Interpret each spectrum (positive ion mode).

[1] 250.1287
84.0446 330 C4H6NO+ (C6H14O5 lost)
85.0286 79 C4H5O2+ (C6H15NO4 lost)
91.0544 120 C7H7+ (C3H13NO6 lost)
97.0286 84 C5H5O2+ (C5H15NO4 lost)
98.0602 156 C5H8NO+ (C5H12O5 lost)
111.0442 265 C6H7O2+ (C4H13NO4 lost)
113.0597 93 C6H9O2+ (C4H11NO4 lost)
126.0551 999 C6H8NO2+ (C4H12O4 lost)
127.0753 121 C7H11O2+ (C3H9NO4 lost)
128.0791 135
138.0552 377 C7H8NO2+ (C3H12O4 lost)
140.0707 233 C7H10NO2+ (C3H10O4 lost)
141.0549 102 C7H9O3+ (C3H11NO3 lost)
158.0814 139 C7H12NO3+ (C3H8O3 lost)
168.0657 208 C8H10NO3+ (C2H10O3 lost)
182.0815 144 C9H12NO3+ (CH8O3 lost)
200.0916 149 C9H14NO4+ (CH6O2 lost)
204.1012 114
218.1024 347 C9H16NO5+ (CH4O lost)
232.0970 172
232.1176 183 C10H18NO5+ (H2O lost)
232.1348 91
Result: C10H20NO6+; most likely C10H19NO6 as [M+H]+. No structure assigned. Likely class: Organooxygen compounds. Estimated probability 0.85. Observed at 1.3 min.

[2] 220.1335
82.0654 52 C5H8N+ (C8H10O2 lost)
83.0494 80 C5H7O+ (C8H11NO lost)
84.0446 271 C4H6NO+ (C9H12O lost)
86.0602 30 C4H8NO+ (C9H10O lost)
88.0759 48 C4H10NO+ (C9H8O lost)
98.0603 28 C5H8NO+ (C8H10O lost)
100.0758 50 C5H10NO+ (C8H8O lost)
110.0602 133 C6H8NO+ (C7H10O lost)
111.0442 240 C6H7O2+ (C7H11N lost)
112.0758 52 C6H10NO+ (C7H8O lost)
116.0707 68 C5H10NO2+ (C8H8 lost)
126.0551 440 C6H8NO2+ (C7H10 lost)
128.0707 631 C6H10NO2+ (C7H8 lost)
132.1019 23
146.0814 103
152.0708 53 C8H10NO2+ (C5H8 lost)
156.1020 30 C8H14NO2+ (C5H4 lost)
170.0814 618
188.0920 275
188.1279 40
202.1228 37 C13H16NO+ (H2O lost)
220.1334 999 precursor
Result: C13H18NO2+; most likely C13H17NO2 as [M+H]+. No structure assigned. Estimated probability 0.79. Observed at 1.3 min.

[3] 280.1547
83.0493 11 C5H7O+ (C10H15NO3 lost)
88.1122 12 C5H14N+ (C10H8O4 lost)
110.0603 10 C6H8NO+ (C9H14O3 lost)
111.0443 22 C6H7O2+ (C9H15NO2 lost)
113.0598 21 C6H9O2+ (C9H13NO2 lost)
125.0598 14 C7H9O2+ (C8H13NO2 lost)
149.0233 14 C8H5O3+ (C7H17NO lost)
153.0550 12 C8H9O3+ (C7H13NO lost)
194.1181 11 C11H16NO2+ (C4H6O2 lost)
199.0604 11
206.1178 13 C12H16NO2+ (C3H6O2 lost)
216.1385 11 C14H18NO+ (CH2O2 + H2O lost)
220.1337 18 C13H18NO2+ (C2H4O2 lost)
227.0918 15
234.1122 13 C13H16NO3+ (C2H6O lost)
234.1497 11 C14H20NO2+ (CH2O2 lost)
235.1079 12
248.0911 11
262.1095 36
262.1460 27
263.0986 28
280.1549 999 precursor
Result: Composition C15H22NO4+; not identified further. Estimated probability 0.91. Observed at 1.4 min.

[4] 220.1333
82.0654 35 C5H8N+ (C8H10O2 lost)
83.0493 59 C5H7O+ (C8H11NO lost)
84.0446 167 C4H6NO+ (C9H12O lost)
86.0602 21 C4H8NO+ (C9H10O lost)
96.0445 15 C5H6NO+ (C8H12O lost)
98.0603 22 C5H8NO+ (C8H10O lost)
110.0601 57 C6H8NO+ (C7H10O lost)
111.0442 169 C6H7O2+ (C7H11N lost)
112.0758 62 C6H10NO+ (C7H8O lost)
116.0707 16 C5H10NO2+ (C8H8 lost)
126.0551 293 C6H8NO2+ (C7H10 lost)
128.0707 275 C6H10NO2+ (C7H8 lost)
138.0546 15 C7H8NO2+ (C6H10 lost)
142.0866 16 C7H12NO2+ (C6H6 lost)
152.0708 39 C8H10NO2+ (C5H8 lost)
156.1020 19 C8H14NO2+ (C5H4 lost)
170.0813 366
174.1275 19 C12H16N+ (CH2O2 lost)
188.0919 102
202.1229 28 C13H16NO+ (H2O lost)
205.1584 20
220.1334 999 precursor
Result: C13H18NO2+; most likely C13H17NO2 as [M+H]+. No structure assigned. Estimated probability 0.79. Observed at 1.4 min.

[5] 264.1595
83.0495 19 C5H7O+ (C10H15NO2 lost)
84.0446 62 C4H6NO+ (C11H16O2 lost)
98.0602 40 C5H8NO+ (C10H14O2 lost)
110.0603 20 C6H8NO+ (C9H14O2 lost)
111.0441 27 C6H7O2+ (C9H15NO lost)
126.0551 79 C6H8NO2+ (C9H14O lost)
127.0390 19 C6H7O3+ (C9H15N lost)
128.0707 26 C6H10NO2+ (C9H12O lost)
138.0551 17 C7H8NO2+ (C8H14O lost)
140.0708 66 C7H10NO2+ (C8H12O lost)
142.0863 16 C7H12NO2+ (C8H10O lost)
144.0658 18 C6H10NO3+ (C9H12 lost)
170.0814 27 C8H12NO3+ (C7H10 lost)
196.0969 89 C10H14NO3+ (C5H8 lost)
202.1229 18 C13H16NO+ (C2H6O2 lost)
214.1077 24
218.1180 33 C13H16NO2+ (C2H6O lost)
220.1325 21 C13H18NO2+ (C2H4O lost)
232.1178 46
246.1119 72
246.1502 16
264.1598 999 precursor
Result: Tentative composition C15H22NO3+. Estimated probability 0.81. Observed at 1.5 min.

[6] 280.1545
111.0441 20 C6H7O2+ (C9H15NO2 lost)
124.0754 12 C7H10NO+ (C8H12O3 lost)
125.0597 12 C7H9O2+ (C8H13NO2 lost)
139.0388 12 C7H7O3+ (C8H15NO lost)
141.0547 12 C7H9O3+ (C8H13NO lost)
149.0237 19 C8H5O3+ (C7H17NO lost)
150.0271 14
159.0589 20
163.0865 11
194.1178 16 C11H16NO2+ (C4H6O2 lost)
203.1106 20
216.1386 18 C14H18NO+ (CH2O2 + H2O lost)
220.1333 20 C13H18NO2+ (C2H4O2 lost)
227.0912 15
234.1135 15 C13H16NO3+ (C2H6O lost)
234.1493 19 C14H20NO2+ (CH2O2 lost)
235.1089 13
262.1086 30
262.1453 22
262.1812 12
263.0987 38
280.1550 999 precursor
Result: Composition C15H22NO4+; not identified further. Estimated probability 0.90. Observed at 1.5 min.

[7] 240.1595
81.0338 38 C5H5O+ (C8H17NO2 lost)
85.0286 43 C4H5O2+ (C9H17NO lost)
87.0441 62 C4H7O2+ (C9H15NO lost)
89.0598 118
97.0286 53 C5H5O2+ (C8H17NO lost)
99.0441 135 C5H7O2+ (C8H15NO lost)
111.0443 40 C6H7O2+ (C7H15NO lost)
113.0596 46 C6H9O2+ (C7H13NO lost)
127.0391 95 C6H7O3+ (C7H15N lost)
133.0862 78
141.0547 52 C7H9O3+ (C6H13N lost)
159.0655 101
173.0813 85
180.1385 50 C11H18NO+ (C2H4O2 lost)
191.0914 37
194.0808 30
195.1235 205
222.0760 65
222.1098 33
222.1487 75 C13H20NO2+ (H2O lost)
223.1098 44
240.1598 999 precursor
Result: C13H22NO3+; most likely C13H21NO3 as [M+H]+. No structure assigned. Estimated probability 0.77. Observed at 1.5 min.

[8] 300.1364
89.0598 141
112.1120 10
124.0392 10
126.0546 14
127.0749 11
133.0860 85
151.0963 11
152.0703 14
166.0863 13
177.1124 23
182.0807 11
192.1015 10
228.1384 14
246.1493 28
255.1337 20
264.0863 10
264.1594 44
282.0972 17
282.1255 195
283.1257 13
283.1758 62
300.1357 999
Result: Ranked ion formulas (unconfirmed): C14H23NO4P+ (50% of fragment height); C15H23ClNO3+ (57% of fragment height). The first would be C14H22NO4P as [M+H]+. Under C14H23NO4P+: fragments: 282.1255 C14H21NO3P+, 112.1120 C7H14N+. Neutral losses: H2O to 282.1255. Observed at 1.5 min.

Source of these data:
Source given for the study: Ocean Environmental Samples
Mass spectrometer: Q Exactive
Sample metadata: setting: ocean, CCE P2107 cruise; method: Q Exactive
Project: 220420 CCEP2107JA EnvMetabOrbi
